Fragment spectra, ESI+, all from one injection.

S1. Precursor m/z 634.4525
'89.060','999'(C4H9O2+ (piece *CCOCCO))  '133.086','585'(C6H13O3+ (piece *CCOCCOCCO))  '493.428','326'  '239.150','308'  '291.233','308'  '87.044','212'(C4H7O2+)  '247.207','199'  '634.458','140'(C33H64NO10+ precursor)  '177.113','115'(C8H17O4+ (piece *CCOCCOCCOCCO))  '121.065','107'(C8H9O+)  '85.101','90'(C6H13+ (piece *CCCCCC))  '165.091','88'(C10H13O2+)  '617.428','68'(C33H61O10+ loss of NH3)  '147.081','68'(C10H11O+)
What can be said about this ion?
Likely Nonoxynol-9, CCCCCCCCCc1ccc(OCCOCCOCCOCCOCCOCCOCCOCCOCCO)cc1 (C33H60O10, [M+NH4]+). (p = 0.77). Eluted at 10.6 min.
Structure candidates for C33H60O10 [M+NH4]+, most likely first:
Nonoxynol-9, CCCCCCCCCc1ccc(OCCOCCOCCOCCOCCOCCOCCOCCOCCO)cc1, p=0.77
CCCCCCCCCc1ccccc1OCCOCCOCCOCCOCCOCCOCCOCCOCCO, p=0.05
CCC(C)CCC(CC)c1ccc(OCCOCCOCCOCCOCCOCCOCCOCCOCCO)cc1, p=0.04
something else, p=0.14

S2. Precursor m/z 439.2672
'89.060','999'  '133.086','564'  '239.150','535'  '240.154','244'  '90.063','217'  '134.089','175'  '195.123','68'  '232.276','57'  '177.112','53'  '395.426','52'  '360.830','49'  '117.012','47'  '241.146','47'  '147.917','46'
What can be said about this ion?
Fragments with one fitting formula: 133.086 C6H13O3+, 89.060 C4H9O2+. Often a marker: 133.086 (polyethylene glycol unit), 89.060 (polyethylene glycol unit); isomers are possible. Eluted at 10.6 min.

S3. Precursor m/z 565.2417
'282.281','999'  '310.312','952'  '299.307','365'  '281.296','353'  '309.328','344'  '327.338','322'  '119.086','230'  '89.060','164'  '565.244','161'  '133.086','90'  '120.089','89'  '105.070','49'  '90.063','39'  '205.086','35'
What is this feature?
Fragments with one fitting formula: 133.086 C6H13O3+, 119.086 C9H11+, 89.060 C4H9O2+. Often a marker: 89.060 (polyethylene glycol unit); isomers are possible. Eluted at 10.6 min.

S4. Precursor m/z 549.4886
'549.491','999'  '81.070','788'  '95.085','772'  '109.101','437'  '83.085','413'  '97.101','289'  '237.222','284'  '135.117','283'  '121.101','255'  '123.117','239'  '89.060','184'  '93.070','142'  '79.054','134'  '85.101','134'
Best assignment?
Fragments with one fitting formula: 135.117 C10H15+, 123.117 C9H15+, 121.101 C9H13+, 109.101 C8H13+, 97.101 C7H13+, 95.085 C7H11+, 93.070 C7H9+, 89.060 C4H9O2+, 85.101 C6H13+, 83.085 C6H11+, 81.070 C6H9+, 79.054 C6H7+. Often a marker: 89.060 (polyethylene glycol unit); isomers are possible. Eluted at 10.6 min.

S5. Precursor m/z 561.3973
'195.123','999'(C8H19O5+)  '89.060','564'(C4H9O2+)  '133.086','278'(C6H13O3+)  '151.097','91'(C6H15O4+)  '413.290','77'  '87.044','75'(C4H7O2+)  '285.242','63'(C17H33O3+)  '177.113','58'(C8H17O4+)  '399.276','58'  '185.081','35'  '203.091','34'  '408.805','33'  '373.792','33'  '81.070','32'
Best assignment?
Likely Octaethylene glycol monododecyl ether, CCCCCCCCCCCCOCCOCCOCCOCCOCCOCCOCCOCCO or a close isomer (C28H58O9, [M+Na]+). Likely class: Organooxygen compounds. This ion alone may not settle the call. (p = 0.71). Eluted at 10.9 min.

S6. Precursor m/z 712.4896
'164.012','999'  '120.969','553'(C2H2O4P+)  '571.485','508'(C34H68O4P+ loss of C3H4NNaO4)  '549.503','395'  '669.464','183'  '120.958','75'  '95.088','67'  '413.218','55'  '81.072','54'  '146.001','43'  '83.087','37'  '109.104','37'  '163.987','31'  '237.227','27'
Identity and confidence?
Likely formula C37H72NO8P ([M+Na]+, ion C37H72NNaO8P+). (p = 0.74). Eluted at 10.9 min.

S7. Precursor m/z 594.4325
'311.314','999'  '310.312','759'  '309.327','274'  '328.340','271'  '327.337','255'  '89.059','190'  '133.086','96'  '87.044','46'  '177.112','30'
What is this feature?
Fragments with one fitting formula: 133.086 C6H13O3+, 89.059 C4H9O2+. Often a marker: 89.059 (polyethylene glycol unit); isomers are possible. Eluted at 11.0 min.

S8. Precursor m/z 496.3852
'89.060','999'(C4H9O2+)  '283.175','578'(C12H27O7+)  '133.086','548'(C6H13O3+)  '103.039','302'(C4H7O3+)  '297.155','155'(C12H25O8+ loss of C13H29N)  '177.112','144'(C8H17O4+)  '87.044','117'(C4H7O2+)  '131.070','68'(C6H11O3+)  '251.149','64'(C11H23O6+)  '195.123','51'(C8H19O5+)  '239.149','47'(C10H23O6+)  '175.097','44'(C8H15O4+)  '279.144','29'  '103.075','26'
Identity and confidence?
Likely formula C25H50O8 ([M+NH4]+, ion C25H54NO8+). (p = 0.89). Eluted at 11.0 min.

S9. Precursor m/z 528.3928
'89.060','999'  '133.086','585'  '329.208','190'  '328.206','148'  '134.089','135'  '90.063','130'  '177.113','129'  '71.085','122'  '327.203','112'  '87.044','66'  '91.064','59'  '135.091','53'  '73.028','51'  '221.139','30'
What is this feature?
Fragments with one fitting formula: 133.086 C6H13O3+, 89.060 C4H9O2+, 87.044 C4H7O2+, 73.028 C3H5O2+, 71.085 C5H11+. Often a marker: 133.086 (polyethylene glycol unit), 89.060 (polyethylene glycol unit); isomers are possible. Eluted at 11.0 min.

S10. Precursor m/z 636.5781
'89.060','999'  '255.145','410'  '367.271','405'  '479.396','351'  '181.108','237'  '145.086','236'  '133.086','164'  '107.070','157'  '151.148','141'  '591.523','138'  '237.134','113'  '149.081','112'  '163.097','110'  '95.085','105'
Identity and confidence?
Fragments with one fitting formula: 163.097 C7H15O4+, 151.148 C11H19+, 149.081 C6H13O4+, 145.086 C7H13O3+, 133.086 C6H13O3+, 107.070 C4H11O3+, 95.085 C7H11+, 89.060 C4H9O2+. Often a marker: 133.086 (polyethylene glycol unit), 89.060 (polyethylene glycol unit); isomers are possible. Eluted at 11.2 min.

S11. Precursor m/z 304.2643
'91.054','999'(C7H7+)  '58.065','387'(C3H8N+)  '212.238','286'(C14H30N+ loss of C6H4O)  '105.033','33'
Best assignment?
Ion formula probably C20H34NO+. The call may need more than this one scan. (p = 0.79). Eluted at 11.4 min.
Structure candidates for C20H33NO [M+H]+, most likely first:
CCCCCCCC(=O)Nc1c(C(C)C)cccc1C(C)C (in silico), p=0.12
something else, p=0.88

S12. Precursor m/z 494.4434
'225.134','999'(C9H21O6+)  '133.086','660'  '337.258','533'(C17H37O6+ loss of C10H23N)  '89.060','520'  '71.085','229'(C5H11+)  '449.383','170'(C25H53O6+ loss of C2H7N)  '494.440','146'(C27H60NO6+ precursor)  '151.096','134'(C6H15O4+)  '119.070','91'(C5H11O3+)  '101.060','78'(C5H9O2+)  '75.044','57'(C3H7O2+)  '87.044','52'(C4H7O2+)  '207.123','45'(C9H19O5+)  '107.070','31'
Identity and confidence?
Ion formula probably C27H60NO6+. (p = 0.53). Eluted at 11.5 min.

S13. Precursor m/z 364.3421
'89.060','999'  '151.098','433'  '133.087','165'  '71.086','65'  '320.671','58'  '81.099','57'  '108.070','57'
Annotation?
Fragments with one fitting formula: 151.098 C7H11N4+, 89.060 C4H9O2+, 71.086 C5H11+. Often a marker: 89.060 (polyethylene glycol unit); isomers are possible. Eluted at 11.5 min.

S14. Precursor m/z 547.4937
'101.059','999'(C5H9O2+)  '211.118','981'(C8H19O6+)  '119.070','853'(C5H11O3+)  '75.044','382'(C3H7O2+)  '193.107','315'(C8H17O5+)  '89.059','282'  '323.244','224'(C16H35O6+)  '103.075','196'(C5H11O2+)  '137.081','149'(C5H13O4+)  '149.081','136'(C6H13O4+)  '131.070','111'(C6H11O3+)  '95.085','107'(C7H11+)  '121.086','97'(C5H13O3+)  '99.044','85'(C5H7O2+)
What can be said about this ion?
Ion formula probably C32H67O6+. This ion alone may not settle the call. (p = 0.71). Eluted at 11.6 min.

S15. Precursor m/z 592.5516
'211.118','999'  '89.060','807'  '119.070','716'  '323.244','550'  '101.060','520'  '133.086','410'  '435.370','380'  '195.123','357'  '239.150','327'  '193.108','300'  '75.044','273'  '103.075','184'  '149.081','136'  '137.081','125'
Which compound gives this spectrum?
Fragments with one fitting formula: 149.081 C6H13O4+, 137.081 C5H13O4+, 133.086 C6H13O3+, 119.070 C5H11O3+, 103.075 C5H11O2+, 101.060 C5H9O2+, 89.060 C4H9O2+, 75.044 C3H7O2+. Often a marker: 133.086 (polyethylene glycol unit), 89.060 (polyethylene glycol unit); isomers are possible. Eluted at 11.7 min.

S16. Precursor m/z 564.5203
'211.118','999'(C8H19O6+)  '119.070','793'(C5H11O3+)  '101.060','722'(C5H9O2+)  '323.243','508'(C16H35O6+)  '309.279','480'(C20H37O2+)  '193.107','380'(C8H17O5+)  '89.060','329'  '75.044','267'(C3H7O2+)  '435.369','249'(C24H51O6+ loss of C8H19N)  '149.081','162'(C6H13O4+)  '103.075','156'(C5H11O2+)  '137.081','141'(C5H13O4+)  '95.085','100'(C7H11+)  '195.123','96'(C8H19O5+)
Identity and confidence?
Ion formula probably C32H70NO6+. (p = 0.74). Eluted at 11.7 min.

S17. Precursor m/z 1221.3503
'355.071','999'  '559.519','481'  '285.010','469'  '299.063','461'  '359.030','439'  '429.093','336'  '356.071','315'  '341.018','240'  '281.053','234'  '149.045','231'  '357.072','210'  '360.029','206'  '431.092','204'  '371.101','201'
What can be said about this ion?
Fragments with one fitting formula: 149.045 C5H9O5+. Eluted at 11.7 min.

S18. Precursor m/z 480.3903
'89.060','999'  '239.150','689'(C10H23O6+)  '133.086','628'  '73.028','212'(C3H5O2+)  '87.044','136'(C4H7O2+)  '177.112','98'  '195.123','78'(C8H19O5+)  '71.085','74'(C5H11+)  '283.177','58'  '151.097','52'(C6H15O4+)  '435.369','43'(C24H51O6+ loss of CH3NO)  '284.179','33'  '90.063','31'  '164.983','30'
Annotation?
Ion formula probably C25H54NO7+. (p = 0.66). Eluted at 11.7 min.

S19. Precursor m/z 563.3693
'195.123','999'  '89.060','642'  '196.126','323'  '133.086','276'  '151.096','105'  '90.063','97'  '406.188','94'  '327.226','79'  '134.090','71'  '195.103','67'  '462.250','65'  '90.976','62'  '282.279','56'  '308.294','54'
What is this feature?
Fragments with one fitting formula: 133.086 C6H13O3+, 89.060 C4H9O2+. Often a marker: 133.086 (polyethylene glycol unit), 89.060 (polyethylene glycol unit); isomers are possible. Eluted at 11.7 min.

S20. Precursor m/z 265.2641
'69.045','999'(C3H5N2+ loss of C14H28)  '265.265','344'(C17H33N2+ precursor)  '57.070','294'(C4H9+)  '81.045','92'(C4H5N2+ loss of C13H28)  '122.072','90'  '85.101','69'(C6H13+ loss of C11H20N2)  '149.083','54'  '66.975','53'  '193.836','52'  '167.093','51'  '93.941','41'  '80.888','39'
What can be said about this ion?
Likely formula C17H32N2 ([M+H]+, ion C17H33N2+). (p = 0.82). Eluted at 11.7 min.

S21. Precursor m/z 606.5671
'89.060','999'  '239.150','604'(C10H23O6+)  '133.086','601'  '117.091','125'(C6H13O2+)  '87.044','109'(C4H7O2+)  '195.123','92'(C8H19O5+)  '177.112','91'  '151.096','80'(C6H15O4+)  '85.101','70'(C6H13+)  '113.133','35'  '163.111','30'  '86.864','29'  '587.933','28'  '477.909','27'
Annotation?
Ion formula probably C35H76NO6+. (p = 0.67). Eluted at 11.8 min.
Structure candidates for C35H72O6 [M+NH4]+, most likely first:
CCCCCCCCCCCCCCCCCCCCCCCCCOCCOCCOCCOCCOCCO (in silico), p=0.17
something else, p=0.83

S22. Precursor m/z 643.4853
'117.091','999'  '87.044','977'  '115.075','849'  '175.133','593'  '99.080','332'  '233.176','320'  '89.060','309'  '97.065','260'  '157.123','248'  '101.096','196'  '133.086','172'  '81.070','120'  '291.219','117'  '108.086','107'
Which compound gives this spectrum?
Fragments with one fitting formula: 157.123 C9H17O2+, 133.086 C6H13O3+, 117.091 C6H13O2+, 115.075 C6H11O2+, 101.096 C6H13O+, 99.080 C6H11O+, 97.065 C6H9O+, 89.060 C4H9O2+, 87.044 C4H7O2+, 81.070 C6H9+. Often a marker: 133.086 (polyethylene glycol unit), 89.060 (polyethylene glycol unit); isomers are possible. Eluted at 11.9 min.

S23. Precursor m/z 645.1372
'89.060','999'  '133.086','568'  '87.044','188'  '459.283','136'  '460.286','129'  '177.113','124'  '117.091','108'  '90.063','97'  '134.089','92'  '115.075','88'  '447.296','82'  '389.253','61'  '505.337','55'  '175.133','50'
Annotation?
Fragments with one fitting formula: 133.086 C6H13O3+, 117.091 C6H13O2+, 115.075 C6H11O2+, 89.060 C4H9O2+, 87.044 C4H7O2+. Often a marker: 133.086 (polyethylene glycol unit), 89.060 (polyethylene glycol unit); isomers are possible. Eluted at 12.0 min.

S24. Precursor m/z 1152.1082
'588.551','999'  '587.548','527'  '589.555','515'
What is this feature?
The ion is C72H144N4NaO4+. This ion alone may not settle the call. Much of the strong signal is not assigned to this ion. Eluted at 12.0 min.

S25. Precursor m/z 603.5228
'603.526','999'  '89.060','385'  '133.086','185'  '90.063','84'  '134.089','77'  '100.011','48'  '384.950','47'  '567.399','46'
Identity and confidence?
Ion formula probably C36H72KN2O2+. This ion alone may not settle the call. Eluted at 12.0 min.

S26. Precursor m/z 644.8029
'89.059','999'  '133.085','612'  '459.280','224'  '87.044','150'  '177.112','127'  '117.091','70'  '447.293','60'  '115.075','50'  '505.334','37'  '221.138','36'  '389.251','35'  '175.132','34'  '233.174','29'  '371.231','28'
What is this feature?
Fragments with one fitting formula: 133.085 C6H13O3+, 117.091 C6H13O2+, 89.059 C4H9O2+, 87.044 C4H7O2+. Often a marker: 133.085 (polyethylene glycol unit), 89.059 (polyethylene glycol unit); isomers are possible. Eluted at 12.0 min.

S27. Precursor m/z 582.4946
'282.280','999'(C18H36NO+)  '89.059','573'  '299.306','422'  '281.296','402'  '133.086','211'  '537.536','210'  '85.101','63'(C6H13+)  '87.044','59'(C4H7O2+)  '177.112','54'  '327.203','52'  '315.289','46'(C19H39O3+)  '131.106','45'(C7H15O2+)  '257.248','40'(C16H33O2+)  '283.262','27'
Best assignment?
Ion formula probably C31H68NO8+. The call may need more than this one scan. (p = 0.68). Eluted at 12.0 min.

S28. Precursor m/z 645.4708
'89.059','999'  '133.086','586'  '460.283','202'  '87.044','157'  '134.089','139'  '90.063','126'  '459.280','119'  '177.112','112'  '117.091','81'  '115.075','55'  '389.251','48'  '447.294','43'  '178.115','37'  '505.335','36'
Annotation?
Fragments with one fitting formula: 133.086 C6H13O3+, 117.091 C6H13O2+, 115.075 C6H11O2+, 89.059 C4H9O2+, 87.044 C4H7O2+. Often a marker: 133.086 (polyethylene glycol unit), 89.059 (polyethylene glycol unit); isomers are possible. Eluted at 12.0 min.

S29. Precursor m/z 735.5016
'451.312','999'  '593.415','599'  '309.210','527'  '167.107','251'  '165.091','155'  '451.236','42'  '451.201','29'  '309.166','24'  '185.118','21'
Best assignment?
Fragments with one fitting formula: 167.107 C10H15O2+, 165.091 C10H13O2+. Eluted at 12.1 min.

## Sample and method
Species: Burkholderia
MS platform: Orbitrap ID-X
Study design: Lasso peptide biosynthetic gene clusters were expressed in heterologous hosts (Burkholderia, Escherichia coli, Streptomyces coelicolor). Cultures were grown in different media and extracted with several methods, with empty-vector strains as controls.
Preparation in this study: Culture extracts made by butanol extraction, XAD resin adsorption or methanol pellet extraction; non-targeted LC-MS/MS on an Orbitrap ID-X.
Extract: butanol
Method: Orbitrap ID-X LC-MS/MS
Genotype: empty vector control
Dataset: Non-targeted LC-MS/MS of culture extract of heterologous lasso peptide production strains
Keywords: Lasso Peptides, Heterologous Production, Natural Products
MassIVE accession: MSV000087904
